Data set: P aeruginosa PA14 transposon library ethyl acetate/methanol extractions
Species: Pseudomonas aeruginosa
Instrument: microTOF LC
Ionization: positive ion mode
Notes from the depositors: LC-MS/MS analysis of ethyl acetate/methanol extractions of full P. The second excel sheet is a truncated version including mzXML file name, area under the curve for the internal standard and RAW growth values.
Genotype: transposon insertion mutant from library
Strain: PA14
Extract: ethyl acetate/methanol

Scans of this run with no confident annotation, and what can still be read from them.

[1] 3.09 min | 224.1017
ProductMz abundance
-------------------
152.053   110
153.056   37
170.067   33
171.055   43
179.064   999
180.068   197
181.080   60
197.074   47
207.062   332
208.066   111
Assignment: Composition C13H11N4+; not identified further. The selected precursor is its M+1 isotope peak.

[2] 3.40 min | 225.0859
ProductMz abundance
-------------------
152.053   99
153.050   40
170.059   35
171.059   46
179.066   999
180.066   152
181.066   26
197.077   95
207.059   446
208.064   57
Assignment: Composition C13H10N3O+; not identified further. The selected precursor is its M+1 isotope peak.

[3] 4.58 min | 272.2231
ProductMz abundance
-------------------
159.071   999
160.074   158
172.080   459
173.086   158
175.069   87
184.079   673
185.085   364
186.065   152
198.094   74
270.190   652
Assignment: Ion formula probably C15H30NO3+. This scan alone may not settle the call. Much of the strong signal is not assigned to this ion.

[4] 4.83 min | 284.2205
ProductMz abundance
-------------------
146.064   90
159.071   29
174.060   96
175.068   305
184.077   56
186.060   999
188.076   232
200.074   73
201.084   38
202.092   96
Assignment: Probably not a sample metabolite as such: calcium adduct ion, CaC14H32N2O+. Estimated probability 0.84.

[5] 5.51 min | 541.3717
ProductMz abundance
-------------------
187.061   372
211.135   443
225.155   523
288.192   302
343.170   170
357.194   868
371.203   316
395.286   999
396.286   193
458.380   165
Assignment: Ion formula probably C30H53O8+. This ion alone may not settle the call. Estimated probability 0.62.
Fragment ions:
371.203 C19H31O7+ loss of C11H22O
357.194 C18H29O7+ loss of C12H24O
211.135 C12H19O3+
187.061 C8H11O5+

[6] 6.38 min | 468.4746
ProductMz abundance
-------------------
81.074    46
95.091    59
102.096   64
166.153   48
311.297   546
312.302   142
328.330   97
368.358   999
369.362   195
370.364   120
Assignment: Ion formula probably C30H62NO2+.

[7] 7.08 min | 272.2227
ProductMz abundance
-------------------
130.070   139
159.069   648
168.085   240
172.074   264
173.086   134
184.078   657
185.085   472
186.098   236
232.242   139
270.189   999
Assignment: Ion formula probably C15H30NO3+. This scan alone may not settle the call. Much of the strong signal is not assigned to this ion.

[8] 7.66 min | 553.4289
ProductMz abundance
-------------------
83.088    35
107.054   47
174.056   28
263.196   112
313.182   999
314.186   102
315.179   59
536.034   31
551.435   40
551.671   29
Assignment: Ion formula probably C34H58NaO4+. This scan alone may not settle the call. Much of the strong signal is not assigned to this ion.

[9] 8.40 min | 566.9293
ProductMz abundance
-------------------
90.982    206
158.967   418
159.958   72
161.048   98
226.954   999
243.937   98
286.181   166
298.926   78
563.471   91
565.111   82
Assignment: Likely inorganic or metal-containing ion. This scan alone may not settle the call. Estimated probability 0.74.

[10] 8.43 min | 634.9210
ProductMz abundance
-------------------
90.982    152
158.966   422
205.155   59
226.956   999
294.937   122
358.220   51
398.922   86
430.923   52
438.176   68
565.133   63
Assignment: Likely inorganic or metal-containing ion. Estimated probability 0.80.

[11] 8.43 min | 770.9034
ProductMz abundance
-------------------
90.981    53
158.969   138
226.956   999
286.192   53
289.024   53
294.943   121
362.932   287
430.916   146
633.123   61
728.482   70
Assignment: Probably not a sample metabolite as such: salt cluster ion, C12H22O20P2Na8K+. Estimated probability 0.59.
